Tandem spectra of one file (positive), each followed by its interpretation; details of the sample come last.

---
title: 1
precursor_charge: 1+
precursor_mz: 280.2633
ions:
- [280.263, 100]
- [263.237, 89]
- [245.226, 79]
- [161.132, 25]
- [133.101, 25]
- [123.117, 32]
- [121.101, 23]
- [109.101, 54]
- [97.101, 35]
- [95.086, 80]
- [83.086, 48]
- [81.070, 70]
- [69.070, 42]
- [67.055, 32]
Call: A weak lead: FA 18:2 amide, C18H33NO, [M+H]+. Retention time: 7.4 min.
Peak formulas, by exact mass: 67.055 = C5H7+ | 69.070 = C5H9+ | 81.070 = C6H9+ (loss of C12H25NO) | 83.086 = C6H11+ (loss of C12H23NO) | 95.086 = C7H11+ (loss of C11H23NO) | 97.101 = C7H13+ (loss of C11H21NO) | 109.101 = C8H13+ (loss of C10H21NO) | 123.117 = C9H15+ (loss of C9H19NO) | 245.226 = C18H29+ (loss of H2O + NH3) | 263.237 = C18H31O+ (loss of NH3) | 280.263 = precursor

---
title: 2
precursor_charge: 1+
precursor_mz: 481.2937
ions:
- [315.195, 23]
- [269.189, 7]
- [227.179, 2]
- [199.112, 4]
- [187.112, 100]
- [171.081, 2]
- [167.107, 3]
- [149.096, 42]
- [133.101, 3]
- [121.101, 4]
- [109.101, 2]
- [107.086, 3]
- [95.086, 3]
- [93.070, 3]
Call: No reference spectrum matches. Ranked ion formulas (unconfirmed): C30H41O5+, score 0.31. By mass alone: 149.096 C10H13O+. Retention time: 7.2 min.

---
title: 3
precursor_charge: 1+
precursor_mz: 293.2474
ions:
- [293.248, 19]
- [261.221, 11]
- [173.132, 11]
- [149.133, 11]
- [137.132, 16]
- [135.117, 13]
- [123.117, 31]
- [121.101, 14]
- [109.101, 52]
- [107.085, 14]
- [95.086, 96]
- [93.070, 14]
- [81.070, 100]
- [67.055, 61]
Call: A weak lead: FA 18:3 methyl ester, C19H32O2, [M+H]+. Retention time: 7.3 min.
Peak formulas, by exact mass: 67.055 = C5H7+ | 81.070 = C6H9+ | 93.070 = C7H9+ | 95.086 = C7H11+ (loss of C12H22O2) | 107.085 = C8H11+ (loss of C11H22O2) | 109.101 = C8H13+ (loss of C11H20O2) | 123.117 = C9H15+ (loss of C10H18O2) | 135.117 = C10H15+ (loss of C9H18O2) | 137.132 = C10H17+ (loss of C9H16O2) | 149.133 = C11H17+ (loss of C8H16O2) | 261.221 = C18H29O+ (loss of CH4O) | 293.248 = precursor

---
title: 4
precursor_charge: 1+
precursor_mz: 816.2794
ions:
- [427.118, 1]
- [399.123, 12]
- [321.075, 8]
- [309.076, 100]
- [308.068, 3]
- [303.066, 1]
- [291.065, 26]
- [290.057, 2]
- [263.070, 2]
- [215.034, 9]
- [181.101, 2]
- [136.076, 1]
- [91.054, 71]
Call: Tentative composition C50H42NO10+. Retention time: 6.9 min.
Peak formulas, by exact mass: 91.054 = C7H7+ | 215.034 = C12H7O4+ | 291.065 = C18H11O4+ | 309.076 = C18H13O5+ | 321.075 = C19H13O5+ | 399.123 = C25H19O5+
Chance of each structure for C50H38O10 [M+NH4]+: O=C(Cc1ccccc1)Oc1c(OC(=O)Cc2ccccc2)c(-c2ccc(O)cc2)c(OC(=O)Cc2ccccc2)c(OC(=O)Cc2ccccc2)c1-c1ccc(O)cc1, p=45% | something else, p=55%

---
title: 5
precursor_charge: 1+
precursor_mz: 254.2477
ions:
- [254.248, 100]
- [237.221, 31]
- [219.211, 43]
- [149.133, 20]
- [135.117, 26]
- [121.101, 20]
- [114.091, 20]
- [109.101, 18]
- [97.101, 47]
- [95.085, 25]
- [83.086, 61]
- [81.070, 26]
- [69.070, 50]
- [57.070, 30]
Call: C16H32NO+; most likely C16H31NO as [M+H]+. No structure assigned. Likely class: Fatty Acyls. Retention time: 7.1 min.
Peak formulas, by exact mass: 57.070 = C4H9+ (loss of C12H23NO) | 69.070 = C5H9+ (loss of C11H23NO) | 81.070 = C6H9+ (loss of C10H23NO) | 83.086 = C6H11+ (loss of C10H21NO) | 95.085 = C7H11+ (loss of C9H21NO) | 97.101 = C7H13+ (loss of C9H19NO) | 109.101 = C8H13+ (loss of C8H19NO) | 114.091 = C6H12NO+ (loss of C10H20) | 135.117 = C10H15+ (loss of C6H17NO) | 219.211 = C16H27+ (loss of H2O + NH3) | 237.221 = C16H29O+ (loss of NH3) | 254.248 = precursor

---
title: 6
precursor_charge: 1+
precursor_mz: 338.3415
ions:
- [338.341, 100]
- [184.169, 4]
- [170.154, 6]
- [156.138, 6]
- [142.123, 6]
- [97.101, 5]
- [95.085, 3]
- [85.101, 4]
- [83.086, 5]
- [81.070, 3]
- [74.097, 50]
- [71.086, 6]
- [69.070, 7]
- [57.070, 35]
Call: C22H44NO+; most likely C22H43NO as [M+H]+. No structure assigned. Retention time: 7.5 min.
Peak formulas, by exact mass: 57.070 = C4H9+ | 69.070 = C5H9+ | 71.086 = C5H11+ | 74.097 = C4H12N+ | 81.070 = C6H9+ | 83.086 = C6H11+ | 85.101 = C6H13+ | 95.085 = C7H11+ | 97.101 = C7H13+ | 142.123 = C8H16NO+ (loss of C14H28) | 156.138 = C9H18NO+ (loss of C13H26) | 170.154 = C10H20NO+ (loss of C12H24) | 184.169 = C11H22NO+ (loss of C11H22) | 338.341 = precursor

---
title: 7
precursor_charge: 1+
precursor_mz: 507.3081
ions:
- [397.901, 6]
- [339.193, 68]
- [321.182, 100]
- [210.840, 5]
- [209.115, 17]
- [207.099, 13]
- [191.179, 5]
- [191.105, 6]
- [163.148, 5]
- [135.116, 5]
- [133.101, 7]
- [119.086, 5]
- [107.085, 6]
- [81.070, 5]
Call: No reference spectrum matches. Formula: undetermined. By mass alone: 163.148 C12H19+, 107.085 C8H11+, 81.070 C6H9+. Retention time: 7.4 min.

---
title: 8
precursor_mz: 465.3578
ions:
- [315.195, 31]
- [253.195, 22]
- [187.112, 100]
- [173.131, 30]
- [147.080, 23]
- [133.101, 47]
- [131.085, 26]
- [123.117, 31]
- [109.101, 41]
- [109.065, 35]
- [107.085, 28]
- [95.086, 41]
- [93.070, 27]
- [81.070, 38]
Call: Tentative composition C28H49O5+. Retention time: 8.0 min.
Peak formulas, by exact mass: 81.070 = C6H9+ | 93.070 = C7H9+ | 95.086 = C7H11+ | 107.085 = C8H11+ | 109.065 = C7H9O+ | 109.101 = C8H13+ | 123.117 = C9H15+ | 147.080 = C10H11O+ | 173.131 = C13H17+ | 187.112 = C13H15O+ | 253.195 = C19H25+

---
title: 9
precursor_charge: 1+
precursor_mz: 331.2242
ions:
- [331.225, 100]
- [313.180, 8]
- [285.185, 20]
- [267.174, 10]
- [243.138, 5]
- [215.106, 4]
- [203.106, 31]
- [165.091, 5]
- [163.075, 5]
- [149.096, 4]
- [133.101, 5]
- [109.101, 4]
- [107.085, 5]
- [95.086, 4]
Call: Composition C19H32NaO3+; not identified further. This ion alone may not settle the call. Retention time: 7.5 min.

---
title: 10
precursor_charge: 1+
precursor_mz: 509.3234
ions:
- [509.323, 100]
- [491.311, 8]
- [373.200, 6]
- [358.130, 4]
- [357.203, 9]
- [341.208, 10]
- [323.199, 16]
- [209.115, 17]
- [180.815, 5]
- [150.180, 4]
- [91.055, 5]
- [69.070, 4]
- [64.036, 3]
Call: Tentative composition C30H46NaO5+. This scan alone may not settle the call. Retention time: 7.9 min.
Peak formulas, by exact mass: 69.070 = C5H9+ | 91.055 = C7H7+ | 209.115 = C10H18NaO3+ | 341.208 = C20H30NaO3+ (loss of C10H16O2) | 357.203 = C20H30NaO4+ (loss of C10H16O) | 373.200 = C22H29O5+ (loss of C8H17Na) | 509.323 = precursor

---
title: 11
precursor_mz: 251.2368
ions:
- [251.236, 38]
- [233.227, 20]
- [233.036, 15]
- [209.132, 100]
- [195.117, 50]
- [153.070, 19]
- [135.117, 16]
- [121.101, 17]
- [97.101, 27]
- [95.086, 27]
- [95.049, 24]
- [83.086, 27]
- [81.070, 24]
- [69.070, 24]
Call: Composition C17H31O+; not identified further. Retention time: 7.6 min.
Peak formulas, by exact mass: 69.070 = C5H9+ (loss of C12H22O) | 81.070 = C6H9+ (loss of C11H22O) | 83.086 = C6H11+ (loss of C11H20O) | 95.049 = C6H7O+ (loss of C11H24) | 95.086 = C7H11+ (loss of C10H20O) | 97.101 = C7H13+ (loss of C10H18O) | 135.117 = C10H15+ (loss of C7H16O) | 233.227 = C17H29+ (loss of H2O) | 251.236 = precursor

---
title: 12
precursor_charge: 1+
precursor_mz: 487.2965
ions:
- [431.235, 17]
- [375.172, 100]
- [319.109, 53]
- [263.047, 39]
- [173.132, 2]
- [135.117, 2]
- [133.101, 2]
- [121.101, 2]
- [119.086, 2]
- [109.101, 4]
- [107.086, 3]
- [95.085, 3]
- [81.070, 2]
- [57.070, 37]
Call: Tentative composition C29H44O4P+. Retention time: 7.3 min.
Peak formulas, by exact mass: 57.070 = C4H9+ | 109.101 = C8H13+ | 263.047 = C13H12O4P+ | 319.109 = C17H20O4P+ (loss of C12H24) | 375.172 = C21H28O4P+ (loss of C8H16) | 431.235 = C25H36O4P+ (loss of C4H8)
Chance of each structure for C29H43O4P [M+H]+: CC(C)(C)c1cc2c(c(C(C)(C)C)c1)OP(=O)(O)Oc1c(cc(C(C)(C)C)cc1C(C)(C)C)C2, p=30% | COP1(=O)Oc2c(cc(C(C)(C)C)cc2C(C)(C)C)-c2cc(C(C)(C)C)cc(C(C)(C)C)c2O1, p=5% | CC(C)(C)c1ccc2c(C(C)(C)C)c1Cc1c(C(C)(C)C)ccc(c1C(C)(C)C)OP(=O)(O)O2, p=4% | CC(C)(C)c1cc(C(C)(C)C)c2cc1Cc1cc(c(C(C)(C)C)cc1C(C)(C)C)OP(=O)(O)O2, p=4% | something else, p=57%

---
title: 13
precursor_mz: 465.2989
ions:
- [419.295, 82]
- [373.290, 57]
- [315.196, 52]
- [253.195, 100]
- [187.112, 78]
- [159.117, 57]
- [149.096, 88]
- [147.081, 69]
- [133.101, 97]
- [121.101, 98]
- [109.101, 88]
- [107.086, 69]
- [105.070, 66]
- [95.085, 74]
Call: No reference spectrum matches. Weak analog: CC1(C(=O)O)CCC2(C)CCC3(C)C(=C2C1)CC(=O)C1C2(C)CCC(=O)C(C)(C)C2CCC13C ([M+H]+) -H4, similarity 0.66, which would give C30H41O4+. Ranked ion formulas (unconfirmed): C30H41O4+, score 0.62. Assuming C30H41O4+: peaks explained: 419.295 C29H39O2+, 315.196 C20H27O3+, 253.195 C19H25+, 187.112 C13H15O+, 149.096 C10H13O+, 147.081 C10H11O+, 109.101 C8H13+, 107.086 C8H11+, 105.070 C8H9+, 95.085 C7H11+. Mass differences fit CH2O2 to 419.295. Retention time: 7.3 min.

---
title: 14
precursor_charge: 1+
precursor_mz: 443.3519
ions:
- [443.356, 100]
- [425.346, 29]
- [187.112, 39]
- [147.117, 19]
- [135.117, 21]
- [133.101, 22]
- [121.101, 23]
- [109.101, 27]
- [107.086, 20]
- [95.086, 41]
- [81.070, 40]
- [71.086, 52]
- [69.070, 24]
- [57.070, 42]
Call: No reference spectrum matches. Formula: undetermined. By mass alone: 135.117 C10H15+, 109.101 C8H13+, 107.086 C8H11+, 95.086 C7H11+, 81.070 C6H9+, 71.086 C5H11+, 69.070 C5H9+. Retention time: 7.7 min.

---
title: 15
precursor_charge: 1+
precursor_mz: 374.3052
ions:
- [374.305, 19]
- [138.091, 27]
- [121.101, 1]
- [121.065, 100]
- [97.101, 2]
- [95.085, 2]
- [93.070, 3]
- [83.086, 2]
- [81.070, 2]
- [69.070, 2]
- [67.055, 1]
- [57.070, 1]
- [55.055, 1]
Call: C24H40NO2+; most likely C24H39NO2 as [M+H]+. No structure assigned. Likely class: Phenols. Retention time: 7.5 min.
Peak formulas, by exact mass: 121.065 = C8H9O+ | 138.091 = C8H12NO+ | 374.305 = precursor

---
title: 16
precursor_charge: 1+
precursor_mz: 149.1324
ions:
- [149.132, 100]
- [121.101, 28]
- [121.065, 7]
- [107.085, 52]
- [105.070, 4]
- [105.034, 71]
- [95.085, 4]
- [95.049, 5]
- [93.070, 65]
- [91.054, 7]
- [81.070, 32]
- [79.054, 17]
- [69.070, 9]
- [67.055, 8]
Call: Composition C11H17+; not identified further. Retention time: 7.0 min.
Peak formulas, by exact mass: 67.055 = C5H7+ (loss of C6H10) | 69.070 = C5H9+ (loss of C6H8) | 79.054 = C6H7+ (loss of C5H10) | 81.070 = C6H9+ (loss of C5H8) | 91.054 = C7H7+ (loss of C4H10) | 93.070 = C7H9+ (loss of C4H8) | 95.085 = C7H11+ (loss of C4H6) | 105.070 = C8H9+ (loss of C3H8) | 107.085 = C8H11+ (loss of C3H6) | 149.132 = precursor

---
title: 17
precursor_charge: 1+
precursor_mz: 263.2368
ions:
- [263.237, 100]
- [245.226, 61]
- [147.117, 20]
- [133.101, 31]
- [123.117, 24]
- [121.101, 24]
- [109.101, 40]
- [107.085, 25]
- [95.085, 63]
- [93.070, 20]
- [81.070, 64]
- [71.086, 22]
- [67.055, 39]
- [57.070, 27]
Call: Composition C18H31O+; not identified further. Likely class: Fatty Acyls. Retention time: 7.2 min.
Peak formulas, by exact mass: 57.070 = C4H9+ | 67.055 = C5H7+ (loss of C13H24O) | 71.086 = C5H11+ (loss of C13H20O) | 81.070 = C6H9+ (loss of C12H22O) | 93.070 = C7H9+ (loss of C11H22O) | 95.085 = C7H11+ (loss of C11H20O) | 107.085 = C8H11+ (loss of C10H20O) | 109.101 = C8H13+ (loss of C10H18O) | 123.117 = C9H15+ (loss of C9H16O) | 245.226 = C18H29+ (loss of H2O) | 263.237 = precursor

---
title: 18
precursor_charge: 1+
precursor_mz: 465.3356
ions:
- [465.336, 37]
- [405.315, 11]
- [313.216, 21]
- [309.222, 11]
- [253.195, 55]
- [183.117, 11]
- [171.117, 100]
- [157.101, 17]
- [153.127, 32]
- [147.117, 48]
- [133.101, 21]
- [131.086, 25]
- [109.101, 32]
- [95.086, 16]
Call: Tentative composition C31H45O3+. This scan alone may not settle the call. Retention time: 7.4 min.
Peak formulas, by exact mass: 95.086 = C7H11+ | 109.101 = C8H13+ | 153.127 = C10H17O+ | 157.101 = C12H13+ | 171.117 = C13H15+ | 183.117 = C14H15+ | 253.195 = C19H25+ | 309.222 = C22H29O+ (loss of C9H16O2) | 313.216 = C21H29O2+ (loss of C10H16O) | 405.315 = C29H41O+ (loss of C2H4O2) | 465.336 = precursor

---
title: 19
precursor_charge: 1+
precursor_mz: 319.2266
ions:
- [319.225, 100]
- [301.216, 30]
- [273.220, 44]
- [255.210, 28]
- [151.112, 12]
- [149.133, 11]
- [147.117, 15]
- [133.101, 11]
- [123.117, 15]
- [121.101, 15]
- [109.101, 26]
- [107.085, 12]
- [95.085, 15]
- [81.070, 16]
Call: C20H31O3+; most likely C20H30O3 as [M+H]+. No structure assigned. Likely class: Prenol lipids. Retention time: 7.5 min.
Peak formulas, by exact mass: 81.070 = C6H9+ | 95.085 = C7H11+ | 107.085 = C8H11+ | 109.101 = C8H13+ | 123.117 = C9H15+ (loss of C11H16O3) | 149.133 = C11H17+ (loss of C9H14O3) | 151.112 = C10H15O+ (loss of C10H16O2) | 255.210 = C19H27+ (loss of CH2O2 + H2O) | 301.216 = C20H29O2+ (loss of H2O) | 319.225 = precursor
Chance of each structure: Isosteviol, CC12CCC3C(CCC4C(C)(C(=O)O)CCCC34C)(CC1=O)C2 as [M+H]+, p=12% | Steviol, C=C1CC23CCC4C(C)(C(=O)O)CCCC4(C)C2CCC1(O)C3 as [M+H]+, p=9% | C=C1CCC2C(C)(C(=O)O)CCCC2(C)C1CCC(=CCO)CO as [M+H-H2O]+, p=7% | CC(C)C1=CC2(O)CCC3C(C)(C)CCCC34C(=O)OC24CC1 as [M+H]+, p=5% | something else, p=67%

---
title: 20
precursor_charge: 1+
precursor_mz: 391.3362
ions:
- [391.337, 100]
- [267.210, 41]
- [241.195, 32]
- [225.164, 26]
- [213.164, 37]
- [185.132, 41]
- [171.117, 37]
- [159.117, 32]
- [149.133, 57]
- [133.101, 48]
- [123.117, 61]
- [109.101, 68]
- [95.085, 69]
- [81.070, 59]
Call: Tentative composition C29H43+. This ion alone may not settle the call. Retention time: 7.8 min.
Peak formulas, by exact mass: 81.070 = C6H9+ | 95.085 = C7H11+ | 109.101 = C8H13+ | 123.117 = C9H15+ | 149.133 = C11H17+ | 171.117 = C13H15+ | 185.132 = C14H17+ | 213.164 = C16H21+ (loss of C13H22) | 225.164 = C17H21+ (loss of C12H22) | 241.195 = C18H25+ (loss of C11H18) | 267.210 = C20H27+ (loss of C9H16) | 391.337 = precursor

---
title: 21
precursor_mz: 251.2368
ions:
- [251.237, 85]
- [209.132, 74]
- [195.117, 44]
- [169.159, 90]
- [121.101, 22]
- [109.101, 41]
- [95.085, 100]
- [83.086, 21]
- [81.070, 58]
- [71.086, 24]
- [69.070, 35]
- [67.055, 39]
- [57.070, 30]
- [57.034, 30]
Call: C17H31O+; most likely C17H30O as [M+H]+. No structure assigned. Likely class: Organooxygen compounds. Retention time: 6.9 min.
Peak formulas, by exact mass: 57.034 = C3H5O+ (loss of C14H26) | 57.070 = C4H9+ (loss of C13H22O) | 67.055 = C5H7+ (loss of C12H24O) | 69.070 = C5H9+ (loss of C12H22O) | 71.086 = C5H11+ (loss of C12H20O) | 81.070 = C6H9+ (loss of C11H22O) | 83.086 = C6H11+ (loss of C11H20O) | 95.085 = C7H11+ (loss of C10H20O) | 109.101 = C8H13+ (loss of C9H18O) | 169.159 = C11H21O+ (loss of C6H10) | 251.237 = precursor
Chance of each structure for C17H30O [M+H]+: CCCCCCCCC(=O)C=CC1CCCCC1 (in silico), p=11% | something else, p=89%

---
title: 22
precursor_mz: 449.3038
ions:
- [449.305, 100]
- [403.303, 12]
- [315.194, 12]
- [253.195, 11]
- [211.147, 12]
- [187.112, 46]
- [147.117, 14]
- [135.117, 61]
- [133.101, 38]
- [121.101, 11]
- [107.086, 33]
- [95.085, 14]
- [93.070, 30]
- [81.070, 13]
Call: Tentative composition C28H42NaO3+. This ion alone may not settle the call. Retention time: 7.8 min.
Peak formulas, by exact mass: 81.070 = C6H9+ | 93.070 = C7H9+ | 95.085 = C7H11+ | 107.086 = C8H11+ | 135.117 = C10H15+ | 187.112 = C13H15O+ | 211.147 = C16H19+ | 253.195 = C19H25+ (loss of C9H17NaO3) | 315.194 = C18H28NaO3+ (loss of C10H14) | 449.305 = precursor

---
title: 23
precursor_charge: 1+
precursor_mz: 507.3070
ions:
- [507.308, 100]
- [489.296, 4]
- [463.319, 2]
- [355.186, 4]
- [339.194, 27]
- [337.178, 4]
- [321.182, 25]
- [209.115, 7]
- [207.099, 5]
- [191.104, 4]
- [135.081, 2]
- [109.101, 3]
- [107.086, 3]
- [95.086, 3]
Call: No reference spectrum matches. Ranked ion formulas (unconfirmed): C30H44NaO5+, score 0.15. Mass differences fit H2O to 489.296. By mass alone: 135.081 C9H11O+, 109.101 C8H13+, 107.086 C8H11+, 95.086 C7H11+. Retention time: 7.0 min.

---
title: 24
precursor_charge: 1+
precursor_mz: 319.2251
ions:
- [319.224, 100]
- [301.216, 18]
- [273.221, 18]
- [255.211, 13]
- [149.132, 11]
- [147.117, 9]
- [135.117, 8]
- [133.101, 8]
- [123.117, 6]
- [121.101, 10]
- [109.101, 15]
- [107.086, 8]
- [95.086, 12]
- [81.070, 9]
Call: Tentative composition C18H32NaO3+. This ion alone may not settle the call. Retention time: 7.1 min.
Peak formulas, by exact mass: 81.070 = C6H9+ | 95.086 = C7H11+ | 107.086 = C8H11+ | 109.101 = C8H13+ | 123.117 = C9H15+ (loss of C9H17NaO3) | 135.117 = C10H15+ (loss of C8H17NaO3) | 149.132 = C11H17+ (loss of C7H15NaO3) | 319.224 = precursor

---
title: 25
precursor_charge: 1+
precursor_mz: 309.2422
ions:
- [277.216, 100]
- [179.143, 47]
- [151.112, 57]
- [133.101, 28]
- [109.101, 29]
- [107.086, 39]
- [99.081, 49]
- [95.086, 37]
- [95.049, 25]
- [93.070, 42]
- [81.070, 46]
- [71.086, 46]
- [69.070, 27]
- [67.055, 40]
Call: Likely the lipid FA 18:3;O methyl ester (C19H32O3, [M+H]+). Retention time: 7.6 min.
Peak formulas, by exact mass: 67.055 = C5H7+ | 69.070 = C5H9+ | 71.086 = C5H11+ | 81.070 = C6H9+ | 93.070 = C7H9+ | 95.049 = C6H7O+ | 95.086 = C7H11+ | 99.081 = C6H11O+ | 107.086 = C8H11+ | 109.101 = C8H13+ | 151.112 = C10H15O+ (loss of C9H18O2) | 179.143 = C12H19O+ (loss of C7H14O2) | 277.216 = C18H29O2+ (loss of CH4O)

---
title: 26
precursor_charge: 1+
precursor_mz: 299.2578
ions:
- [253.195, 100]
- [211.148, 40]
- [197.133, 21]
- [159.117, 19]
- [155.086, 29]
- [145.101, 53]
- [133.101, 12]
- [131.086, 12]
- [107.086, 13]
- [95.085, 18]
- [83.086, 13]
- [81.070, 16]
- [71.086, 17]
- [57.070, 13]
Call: Composition C18H35O3+; not identified further. Retention time: 7.2 min.
Peak formulas, by exact mass: 57.070 = C4H9+ | 71.086 = C5H11+ | 81.070 = C6H9+ | 83.086 = C6H11+ | 95.085 = C7H11+ | 107.086 = C8H11+ (loss of C10H24O3)
Chance of each structure for C18H34O3 [M+H]+: 10-Oxooctadecanoic acid, CCCCCCCCC(=O)CCCCCCCCC(=O)O, p=9% | FA 18:1+1O, CCCCCCCCC1OC1CCCCCCCC(=O)O, p=6% | something else, p=85%

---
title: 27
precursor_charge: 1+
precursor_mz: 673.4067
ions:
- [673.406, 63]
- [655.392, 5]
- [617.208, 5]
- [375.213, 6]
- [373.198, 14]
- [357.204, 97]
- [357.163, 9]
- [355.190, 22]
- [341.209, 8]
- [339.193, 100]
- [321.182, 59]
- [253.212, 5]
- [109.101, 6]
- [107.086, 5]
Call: C40H58NaO7+; most likely C40H58O7 as [M+Na]+. No structure assigned. Retention time: 7.6 min.
Peak formulas, by exact mass: 107.086 = C8H11+ | 109.101 = C8H13+ | 321.182 = C20H26NaO2+ | 339.193 = C20H28NaO3+ | 341.209 = C20H30NaO3+ | 355.190 = C22H27O4+ | 357.163 = C28H21+ | 357.204 = C20H30NaO4+ | 373.198 = C20H30NaO5+ | 375.213 = C20H32NaO5+ | 673.406 = precursor
Chance of each structure for C40H58O7 [M+Na]+: CC1=CC2OC(OOC3OC4C=C(C)CCC=C(C)CCC5OC5(C)CC(O)C4=C3C)C(C)=C2CCC2(C)OC2CCC(C)=CCC1 (in silico), p=4% | CC1=CC2OC(OOC3OC4C=C(CO)CCC=C(C)CCC5OC5(C)CCC4=C3C)C(C)=C2CCC2(C)OC2CCC(C)=CCC1 (in silico), p=3% | CC1=CC2OC(OOC3OC4C=C(C)CC(O)C=C(C)CCC5OC5(C)CCC4=C3C)C(C)=C2CCC2(C)OC2CCC(C)=CCC1 (in silico), p=3% | something else, p=90%

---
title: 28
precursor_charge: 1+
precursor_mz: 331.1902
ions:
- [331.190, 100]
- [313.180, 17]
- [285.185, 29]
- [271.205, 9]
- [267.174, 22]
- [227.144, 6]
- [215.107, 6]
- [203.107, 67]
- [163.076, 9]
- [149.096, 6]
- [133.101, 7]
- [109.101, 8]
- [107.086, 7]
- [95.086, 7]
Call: Composition C20H27O4+; not identified further. This scan alone may not settle the call. Retention time: 7.4 min.
Peak formulas, by exact mass: 95.086 = C7H11+ | 107.086 = C8H11+ | 109.101 = C8H13+ | 149.096 = C10H13O+ (loss of C10H14O3) | 163.076 = C10H11O2+ (loss of C10H16O2) | 203.107 = C13H15O2+ (loss of C7H12O2) | 215.107 = C14H15O2+ (loss of C6H12O2) | 227.144 = C16H19O+ (loss of C4H8O3) | 267.174 = C19H23O+ (loss of CH2O2 + H2O) | 285.185 = C19H25O2+ (loss of CH2O2) | 313.180 = C20H25O3+ (loss of H2O) | 331.190 = precursor

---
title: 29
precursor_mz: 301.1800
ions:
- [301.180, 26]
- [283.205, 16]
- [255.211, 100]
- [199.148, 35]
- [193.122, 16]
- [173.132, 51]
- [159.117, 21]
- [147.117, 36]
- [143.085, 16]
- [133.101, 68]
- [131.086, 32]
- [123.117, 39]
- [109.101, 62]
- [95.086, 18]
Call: Composition C19H25O3+; not identified further. Retention time: 7.7 min.
Peak formulas, by exact mass: 95.086 = C7H11+ | 109.101 = C8H13+ (loss of C11H12O3) | 123.117 = C9H15+ (loss of C10H10O3) | 143.085 = C11H11+ (loss of C8H14O3) | 173.132 = C13H17+ (loss of C6H8O3) | 193.122 = C12H17O2+ (loss of C7H8O) | 199.148 = C15H19+ (loss of C4H6O3) | 301.180 = precursor

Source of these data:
Source given for the study: environmental samples
MS platform: Q Exactive
Study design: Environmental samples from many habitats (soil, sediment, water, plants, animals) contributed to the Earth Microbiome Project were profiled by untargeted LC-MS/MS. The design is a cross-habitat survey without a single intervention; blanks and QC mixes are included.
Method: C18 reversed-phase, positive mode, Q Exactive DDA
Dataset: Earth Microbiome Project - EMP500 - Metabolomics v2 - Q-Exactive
